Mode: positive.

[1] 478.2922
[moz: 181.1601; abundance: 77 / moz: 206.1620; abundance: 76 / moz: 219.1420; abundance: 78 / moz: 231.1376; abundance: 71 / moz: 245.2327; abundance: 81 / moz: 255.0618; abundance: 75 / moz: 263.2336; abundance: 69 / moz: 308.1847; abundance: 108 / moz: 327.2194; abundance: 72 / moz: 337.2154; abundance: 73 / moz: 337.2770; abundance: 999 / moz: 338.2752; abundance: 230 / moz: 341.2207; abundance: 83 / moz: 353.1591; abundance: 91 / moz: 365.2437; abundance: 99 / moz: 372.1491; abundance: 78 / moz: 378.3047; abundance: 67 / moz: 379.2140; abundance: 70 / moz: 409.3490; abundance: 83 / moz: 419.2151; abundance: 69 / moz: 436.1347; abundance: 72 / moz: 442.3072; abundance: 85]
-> Composition C23H45NO7P+; not identified further. Eluted at 6.2 min.

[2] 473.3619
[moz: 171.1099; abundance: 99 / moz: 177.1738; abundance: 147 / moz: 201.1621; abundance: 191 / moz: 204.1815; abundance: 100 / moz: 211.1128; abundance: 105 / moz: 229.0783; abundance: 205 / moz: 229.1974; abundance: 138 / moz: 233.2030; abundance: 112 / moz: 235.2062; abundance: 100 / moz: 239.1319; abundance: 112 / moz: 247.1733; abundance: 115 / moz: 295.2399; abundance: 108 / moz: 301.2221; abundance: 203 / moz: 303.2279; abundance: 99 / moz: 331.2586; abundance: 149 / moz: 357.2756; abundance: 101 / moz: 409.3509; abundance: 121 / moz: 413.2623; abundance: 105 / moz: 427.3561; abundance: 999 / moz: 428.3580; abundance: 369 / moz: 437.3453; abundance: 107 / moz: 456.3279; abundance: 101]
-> Composition C30H49O4+; not identified further. Some main peaks are unassigned, so the spectrum may be mixed. Eluted at 7.2 min.

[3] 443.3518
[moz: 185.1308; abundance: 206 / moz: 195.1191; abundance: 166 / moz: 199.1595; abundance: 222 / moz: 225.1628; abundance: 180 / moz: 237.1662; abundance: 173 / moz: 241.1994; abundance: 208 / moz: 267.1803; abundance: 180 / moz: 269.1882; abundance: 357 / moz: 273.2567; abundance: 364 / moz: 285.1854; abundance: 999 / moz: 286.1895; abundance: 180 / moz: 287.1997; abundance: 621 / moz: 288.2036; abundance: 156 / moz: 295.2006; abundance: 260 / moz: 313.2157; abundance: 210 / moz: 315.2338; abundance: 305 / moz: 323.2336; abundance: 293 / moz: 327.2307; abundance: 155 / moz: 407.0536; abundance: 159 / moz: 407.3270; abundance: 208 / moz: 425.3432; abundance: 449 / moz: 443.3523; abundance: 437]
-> Composition C29H47O3+; not identified further. Eluted at 6.1 min.

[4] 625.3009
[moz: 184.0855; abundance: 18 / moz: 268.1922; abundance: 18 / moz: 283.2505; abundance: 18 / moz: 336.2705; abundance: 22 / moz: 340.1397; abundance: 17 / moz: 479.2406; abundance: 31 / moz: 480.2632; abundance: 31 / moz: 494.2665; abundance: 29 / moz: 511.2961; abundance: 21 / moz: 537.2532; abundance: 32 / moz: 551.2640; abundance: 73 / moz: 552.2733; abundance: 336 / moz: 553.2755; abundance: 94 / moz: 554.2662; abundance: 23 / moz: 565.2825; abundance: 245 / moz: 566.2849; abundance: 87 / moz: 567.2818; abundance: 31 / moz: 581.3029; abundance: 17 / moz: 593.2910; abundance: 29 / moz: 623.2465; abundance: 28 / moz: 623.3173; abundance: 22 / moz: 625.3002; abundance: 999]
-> Best ion formula, uncertain: C36H41N4O6+. Class: Tetrapyrroles and derivatives. Eluted at 7.9 min.
Peaks: 480.2632: C31H34N3O2+ | 511.2961: C33H39N2O3+ | 551.2640: C33H35N4O4+ (C3H6O2 lost) | 552.2733: C35H38NO5+ (CH3N3O lost) | 554.2662: C33H36N3O5+ (C3H5NO lost) | 565.2825: C34H37N4O4+ (C2H4O2 lost) | 625.3002: precursor
Structure candidates for C36H40N4O6 [M+H]+, most likely first: CCC1=C(C)C(=O)N2CCn3c(c(C)c(CCC(=O)O)c3C=c3[nH]c4c(c3CCC(=O)O)CCCC3=C(CC)C(=O)N=C3C=4)C=C12 (0.38) | CCC1=C(C)c2cc3[nH]c(cc4nc(c5c6[nH]c(cc1n2)c(C)c6=C(O)C5(C)C(=O)OC)C(CCC(=O)OC)C4C)c(C)c3=CO (0.13) | other (0.49)

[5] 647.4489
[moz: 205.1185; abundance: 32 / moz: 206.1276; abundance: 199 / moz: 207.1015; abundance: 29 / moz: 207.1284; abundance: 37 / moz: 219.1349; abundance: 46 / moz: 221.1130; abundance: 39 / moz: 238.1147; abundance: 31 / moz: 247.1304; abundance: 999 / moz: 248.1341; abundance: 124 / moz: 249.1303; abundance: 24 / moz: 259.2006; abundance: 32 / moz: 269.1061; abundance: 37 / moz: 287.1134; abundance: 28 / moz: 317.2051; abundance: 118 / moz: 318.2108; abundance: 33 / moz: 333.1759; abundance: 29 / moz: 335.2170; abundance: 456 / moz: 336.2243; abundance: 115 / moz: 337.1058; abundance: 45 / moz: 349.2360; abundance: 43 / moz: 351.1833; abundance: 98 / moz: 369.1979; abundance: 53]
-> Best ion formula, uncertain: C36H64NaO8+. This scan alone may not settle the call. Eluted at 6.7 min.
Peaks: 219.1349: C12H20NaO2+ | 247.1304: C13H20NaO3+

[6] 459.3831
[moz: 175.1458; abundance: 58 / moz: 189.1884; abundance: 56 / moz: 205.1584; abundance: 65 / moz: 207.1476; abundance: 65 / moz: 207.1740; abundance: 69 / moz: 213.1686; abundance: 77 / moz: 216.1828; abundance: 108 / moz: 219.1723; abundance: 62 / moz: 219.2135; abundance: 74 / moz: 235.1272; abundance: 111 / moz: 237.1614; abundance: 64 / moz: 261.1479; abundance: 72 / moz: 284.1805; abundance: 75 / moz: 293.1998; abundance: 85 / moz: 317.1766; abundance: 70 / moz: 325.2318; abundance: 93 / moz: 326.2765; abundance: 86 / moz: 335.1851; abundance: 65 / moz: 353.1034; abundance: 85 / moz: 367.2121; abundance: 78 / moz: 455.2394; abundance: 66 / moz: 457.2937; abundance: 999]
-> Best ion formula, uncertain: C30H51O3+. Some main peaks are unassigned, so the spectrum may be mixed. Eluted at 7.7 min.

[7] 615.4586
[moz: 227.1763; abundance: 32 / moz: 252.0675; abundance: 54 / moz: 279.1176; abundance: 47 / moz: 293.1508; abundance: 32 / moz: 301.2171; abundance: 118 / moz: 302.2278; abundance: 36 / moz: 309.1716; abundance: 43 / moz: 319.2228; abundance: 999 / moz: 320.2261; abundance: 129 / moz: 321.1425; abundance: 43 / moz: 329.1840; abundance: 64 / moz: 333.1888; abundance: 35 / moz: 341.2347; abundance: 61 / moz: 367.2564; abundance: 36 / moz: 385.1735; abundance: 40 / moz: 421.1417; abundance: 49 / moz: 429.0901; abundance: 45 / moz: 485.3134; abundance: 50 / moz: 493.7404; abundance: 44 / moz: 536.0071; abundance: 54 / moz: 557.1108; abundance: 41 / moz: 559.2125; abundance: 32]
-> Composition C36H64NaO6+; not identified further. This scan alone may not settle the call. Eluted at 6.6 min.
Peaks: 301.2171: C20H29O2+ | 319.2228: C18H32NaO3+

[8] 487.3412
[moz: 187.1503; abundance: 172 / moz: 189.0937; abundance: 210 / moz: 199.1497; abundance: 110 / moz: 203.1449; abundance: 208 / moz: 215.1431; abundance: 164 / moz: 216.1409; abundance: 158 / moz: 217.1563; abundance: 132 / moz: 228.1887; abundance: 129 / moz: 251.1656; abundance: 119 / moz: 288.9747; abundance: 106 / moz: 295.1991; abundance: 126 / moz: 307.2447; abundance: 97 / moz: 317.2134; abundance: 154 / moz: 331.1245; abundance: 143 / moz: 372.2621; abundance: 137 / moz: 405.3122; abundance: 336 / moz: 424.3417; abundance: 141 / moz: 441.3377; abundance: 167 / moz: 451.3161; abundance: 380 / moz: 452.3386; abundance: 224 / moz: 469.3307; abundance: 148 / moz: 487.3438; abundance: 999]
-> Composition C30H47O5+; not identified further. This scan alone may not settle the call. Eluted at 5.9 min.

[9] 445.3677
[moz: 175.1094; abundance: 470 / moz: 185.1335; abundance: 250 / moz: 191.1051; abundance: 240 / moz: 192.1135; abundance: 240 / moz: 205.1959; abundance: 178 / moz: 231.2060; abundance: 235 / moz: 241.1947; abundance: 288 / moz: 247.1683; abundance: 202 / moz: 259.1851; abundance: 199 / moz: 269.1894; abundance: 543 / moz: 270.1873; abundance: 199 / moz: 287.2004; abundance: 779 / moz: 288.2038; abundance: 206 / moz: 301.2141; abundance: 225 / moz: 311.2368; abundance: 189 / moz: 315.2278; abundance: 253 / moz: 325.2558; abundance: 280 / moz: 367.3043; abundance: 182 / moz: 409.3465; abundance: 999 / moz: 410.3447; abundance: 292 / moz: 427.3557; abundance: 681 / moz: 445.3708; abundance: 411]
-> Composition C29H49O3+; not identified further. Eluted at 7.2 min.

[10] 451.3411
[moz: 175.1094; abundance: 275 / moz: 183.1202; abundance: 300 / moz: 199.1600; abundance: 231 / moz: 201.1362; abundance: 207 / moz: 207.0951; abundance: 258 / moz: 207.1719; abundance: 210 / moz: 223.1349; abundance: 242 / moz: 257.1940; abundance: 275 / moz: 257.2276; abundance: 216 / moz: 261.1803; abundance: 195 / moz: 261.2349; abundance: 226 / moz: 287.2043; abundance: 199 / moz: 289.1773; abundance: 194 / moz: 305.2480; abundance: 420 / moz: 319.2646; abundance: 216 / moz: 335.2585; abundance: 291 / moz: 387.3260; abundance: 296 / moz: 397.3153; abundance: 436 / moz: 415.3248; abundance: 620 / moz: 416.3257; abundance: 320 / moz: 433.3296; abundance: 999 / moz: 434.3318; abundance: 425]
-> Composition C27H47O5+; not identified further. Some main peaks are unassigned, so the spectrum may be mixed. Eluted at 7.1 min.

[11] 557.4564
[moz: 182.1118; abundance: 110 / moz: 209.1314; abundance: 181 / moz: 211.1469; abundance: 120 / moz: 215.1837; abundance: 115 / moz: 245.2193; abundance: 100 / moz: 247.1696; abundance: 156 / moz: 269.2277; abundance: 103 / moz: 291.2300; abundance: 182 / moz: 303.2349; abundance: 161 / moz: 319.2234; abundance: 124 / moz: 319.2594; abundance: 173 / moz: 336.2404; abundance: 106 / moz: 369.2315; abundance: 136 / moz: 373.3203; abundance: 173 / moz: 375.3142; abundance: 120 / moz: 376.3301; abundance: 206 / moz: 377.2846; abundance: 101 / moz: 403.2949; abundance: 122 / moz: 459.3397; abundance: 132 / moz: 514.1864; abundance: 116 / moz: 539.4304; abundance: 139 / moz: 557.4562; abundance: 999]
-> Best ion formula, uncertain: C36H61O4+. Eluted at 6.6 min.

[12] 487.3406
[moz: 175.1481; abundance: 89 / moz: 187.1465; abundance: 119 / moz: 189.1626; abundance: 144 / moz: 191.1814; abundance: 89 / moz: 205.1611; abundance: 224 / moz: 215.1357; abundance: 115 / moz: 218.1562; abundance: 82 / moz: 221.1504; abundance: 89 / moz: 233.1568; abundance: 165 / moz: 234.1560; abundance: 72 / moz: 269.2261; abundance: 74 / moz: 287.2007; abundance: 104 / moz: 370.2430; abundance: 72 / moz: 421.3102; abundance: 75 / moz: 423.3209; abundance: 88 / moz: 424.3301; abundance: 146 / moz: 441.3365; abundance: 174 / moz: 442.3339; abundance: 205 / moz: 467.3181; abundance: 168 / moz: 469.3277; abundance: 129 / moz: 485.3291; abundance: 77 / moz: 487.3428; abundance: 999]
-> Ion C30H47O5+, likely [M+H]+ of C30H46O5; structure open. Eluted at 5.5 min.

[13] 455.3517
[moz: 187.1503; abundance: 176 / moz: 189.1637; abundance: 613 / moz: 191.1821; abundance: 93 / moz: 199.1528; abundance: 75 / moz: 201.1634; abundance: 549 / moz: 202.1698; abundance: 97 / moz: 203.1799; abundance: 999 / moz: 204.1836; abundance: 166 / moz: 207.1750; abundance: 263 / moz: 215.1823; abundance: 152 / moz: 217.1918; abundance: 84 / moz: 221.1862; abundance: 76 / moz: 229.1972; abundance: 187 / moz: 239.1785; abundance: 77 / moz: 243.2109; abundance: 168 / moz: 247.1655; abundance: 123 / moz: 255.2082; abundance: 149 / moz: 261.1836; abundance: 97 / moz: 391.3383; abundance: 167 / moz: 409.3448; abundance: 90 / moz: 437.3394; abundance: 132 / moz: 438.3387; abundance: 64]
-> Ion C30H47O3+, likely [M+H]+ of C30H46O3; structure open. Eluted at 7.6 min.
Peaks: 189.1637: C14H21+ | 201.1634: C15H21+ | 203.1799: C15H23+ | 207.1750: C14H23O+ | 239.1785: C18H23+ | 243.2109: C18H27+ | 261.1836: C17H25O2+ | 409.3448: C29H45O+ (CH2O2 lost) | 437.3394: C30H45O2+ (H2O lost)

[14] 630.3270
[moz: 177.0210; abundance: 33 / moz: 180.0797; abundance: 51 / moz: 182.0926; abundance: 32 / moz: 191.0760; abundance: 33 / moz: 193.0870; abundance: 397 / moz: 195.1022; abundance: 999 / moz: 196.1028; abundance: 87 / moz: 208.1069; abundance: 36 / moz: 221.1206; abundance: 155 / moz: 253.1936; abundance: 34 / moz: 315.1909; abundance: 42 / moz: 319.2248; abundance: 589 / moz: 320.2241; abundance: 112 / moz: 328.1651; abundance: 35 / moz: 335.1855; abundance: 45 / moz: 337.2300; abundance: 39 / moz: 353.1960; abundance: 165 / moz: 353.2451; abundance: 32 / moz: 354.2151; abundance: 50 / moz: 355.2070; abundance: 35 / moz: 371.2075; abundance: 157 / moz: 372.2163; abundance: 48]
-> Ion C34H48NO10+, likely [M+NH4]+ of C34H44O10; structure open. This scan alone may not settle the call. Eluted at 7.2 min.
Peaks: 180.0797: C13H10N+ | 195.1022: C11H15O3+ | 221.1206: C16H15N+• | 335.1855: C19H27O5+ | 353.1960: C19H29O6+ | 371.2075: C19H31O7+ | 372.2163: C22H30NO4+

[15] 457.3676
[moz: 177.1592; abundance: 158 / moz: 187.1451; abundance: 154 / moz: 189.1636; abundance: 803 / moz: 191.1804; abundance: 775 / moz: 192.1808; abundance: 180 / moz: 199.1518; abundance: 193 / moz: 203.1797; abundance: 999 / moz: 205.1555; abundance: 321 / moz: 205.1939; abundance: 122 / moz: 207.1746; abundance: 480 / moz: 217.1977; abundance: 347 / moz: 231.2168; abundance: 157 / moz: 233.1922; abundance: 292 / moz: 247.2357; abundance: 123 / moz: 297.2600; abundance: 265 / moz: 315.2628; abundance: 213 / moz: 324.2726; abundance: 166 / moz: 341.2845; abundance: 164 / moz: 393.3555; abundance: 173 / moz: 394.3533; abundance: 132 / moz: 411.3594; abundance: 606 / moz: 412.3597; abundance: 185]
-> Composition C30H49O3+; not identified further. This scan alone may not settle the call. Eluted at 7.9 min.

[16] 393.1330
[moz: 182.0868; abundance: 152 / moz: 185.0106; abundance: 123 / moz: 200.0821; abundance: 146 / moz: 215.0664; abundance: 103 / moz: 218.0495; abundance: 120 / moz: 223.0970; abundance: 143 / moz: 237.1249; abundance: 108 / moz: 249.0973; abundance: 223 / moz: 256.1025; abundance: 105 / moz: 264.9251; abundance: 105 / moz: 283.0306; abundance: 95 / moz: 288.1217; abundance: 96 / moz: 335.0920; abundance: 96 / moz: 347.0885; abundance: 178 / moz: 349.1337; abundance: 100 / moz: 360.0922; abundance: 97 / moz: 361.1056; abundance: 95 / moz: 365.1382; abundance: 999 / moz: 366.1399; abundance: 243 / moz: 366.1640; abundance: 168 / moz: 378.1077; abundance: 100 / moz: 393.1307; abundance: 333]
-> Composition C23H21O6+; not identified further. Eluted at 5.8 min.

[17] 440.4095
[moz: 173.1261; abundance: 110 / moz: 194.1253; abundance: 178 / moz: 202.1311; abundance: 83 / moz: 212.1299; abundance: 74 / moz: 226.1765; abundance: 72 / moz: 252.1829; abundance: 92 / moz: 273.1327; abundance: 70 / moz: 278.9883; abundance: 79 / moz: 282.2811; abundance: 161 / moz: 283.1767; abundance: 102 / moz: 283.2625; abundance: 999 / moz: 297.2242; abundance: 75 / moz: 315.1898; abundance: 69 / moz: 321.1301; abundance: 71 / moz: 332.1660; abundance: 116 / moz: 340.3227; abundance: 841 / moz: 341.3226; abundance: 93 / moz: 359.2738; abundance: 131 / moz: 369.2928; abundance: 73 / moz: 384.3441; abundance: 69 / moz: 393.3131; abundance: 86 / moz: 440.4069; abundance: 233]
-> Best ion formula, uncertain: C27H54NO3+. Eluted at 7.4 min.

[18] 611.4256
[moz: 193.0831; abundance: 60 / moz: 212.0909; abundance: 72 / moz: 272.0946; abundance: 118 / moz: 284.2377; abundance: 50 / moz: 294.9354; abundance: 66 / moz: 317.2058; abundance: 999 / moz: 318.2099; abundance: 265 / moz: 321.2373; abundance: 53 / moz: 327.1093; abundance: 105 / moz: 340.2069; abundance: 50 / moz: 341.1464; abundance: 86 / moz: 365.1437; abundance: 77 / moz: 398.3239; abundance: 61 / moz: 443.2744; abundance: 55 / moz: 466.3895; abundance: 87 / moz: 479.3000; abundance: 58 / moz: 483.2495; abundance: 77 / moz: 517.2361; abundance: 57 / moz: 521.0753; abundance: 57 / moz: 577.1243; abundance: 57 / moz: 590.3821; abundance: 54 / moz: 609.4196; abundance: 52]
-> Best ion formula, uncertain: C36H60NaO6+. This scan alone may not settle the call. Eluted at 6.9 min.

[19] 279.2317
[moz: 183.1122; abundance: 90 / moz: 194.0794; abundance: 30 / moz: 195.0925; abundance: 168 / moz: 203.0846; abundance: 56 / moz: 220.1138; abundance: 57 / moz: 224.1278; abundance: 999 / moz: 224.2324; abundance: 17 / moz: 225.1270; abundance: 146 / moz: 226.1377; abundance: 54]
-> Best ion formula, uncertain: C18H31O2+. Some main peaks are unassigned, so the spectrum may be mixed. Eluted at 6.5 min.

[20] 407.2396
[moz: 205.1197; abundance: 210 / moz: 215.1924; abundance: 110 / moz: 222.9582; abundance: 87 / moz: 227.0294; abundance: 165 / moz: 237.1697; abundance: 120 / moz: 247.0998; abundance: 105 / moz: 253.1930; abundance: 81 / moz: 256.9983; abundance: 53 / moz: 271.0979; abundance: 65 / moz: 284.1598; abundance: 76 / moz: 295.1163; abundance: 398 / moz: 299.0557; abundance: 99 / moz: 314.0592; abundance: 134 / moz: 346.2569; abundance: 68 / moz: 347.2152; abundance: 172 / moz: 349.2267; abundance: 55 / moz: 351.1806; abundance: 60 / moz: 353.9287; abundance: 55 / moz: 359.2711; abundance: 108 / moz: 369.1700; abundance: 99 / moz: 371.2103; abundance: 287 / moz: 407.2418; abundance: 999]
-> Best ion formula, uncertain: C21H36NaO6+. Eluted at 7.2 min.

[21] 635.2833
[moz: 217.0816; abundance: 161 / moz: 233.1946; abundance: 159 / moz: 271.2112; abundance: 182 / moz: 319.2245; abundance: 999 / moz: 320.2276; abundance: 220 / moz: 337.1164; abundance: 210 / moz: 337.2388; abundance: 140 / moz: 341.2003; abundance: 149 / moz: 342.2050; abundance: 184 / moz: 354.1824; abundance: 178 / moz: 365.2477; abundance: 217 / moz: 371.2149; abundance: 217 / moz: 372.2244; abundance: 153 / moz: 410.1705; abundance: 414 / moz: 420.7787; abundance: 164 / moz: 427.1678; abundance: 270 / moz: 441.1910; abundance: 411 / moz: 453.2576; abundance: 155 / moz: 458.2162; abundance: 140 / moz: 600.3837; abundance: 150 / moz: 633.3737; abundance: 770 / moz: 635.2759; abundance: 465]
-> Best ion formula, uncertain: C34H44NaO10+. This scan alone may not settle the call. Eluted at 7.2 min.

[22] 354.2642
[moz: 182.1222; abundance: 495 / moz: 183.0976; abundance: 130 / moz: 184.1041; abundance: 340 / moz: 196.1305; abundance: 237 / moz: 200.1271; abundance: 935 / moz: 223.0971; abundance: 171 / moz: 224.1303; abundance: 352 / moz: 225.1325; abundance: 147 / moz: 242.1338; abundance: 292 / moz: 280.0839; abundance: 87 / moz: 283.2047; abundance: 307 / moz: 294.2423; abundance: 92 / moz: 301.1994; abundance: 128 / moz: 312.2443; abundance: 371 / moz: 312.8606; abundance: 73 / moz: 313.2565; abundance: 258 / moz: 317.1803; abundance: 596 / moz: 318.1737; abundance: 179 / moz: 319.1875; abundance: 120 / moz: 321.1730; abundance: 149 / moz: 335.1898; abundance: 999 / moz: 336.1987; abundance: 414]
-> Best ion formula, uncertain: C20H36NO4+. Some main peaks are unassigned, so the spectrum may be mixed. Eluted at 6.6 min.

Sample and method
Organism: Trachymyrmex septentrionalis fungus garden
Acquired on: maXis
Sample: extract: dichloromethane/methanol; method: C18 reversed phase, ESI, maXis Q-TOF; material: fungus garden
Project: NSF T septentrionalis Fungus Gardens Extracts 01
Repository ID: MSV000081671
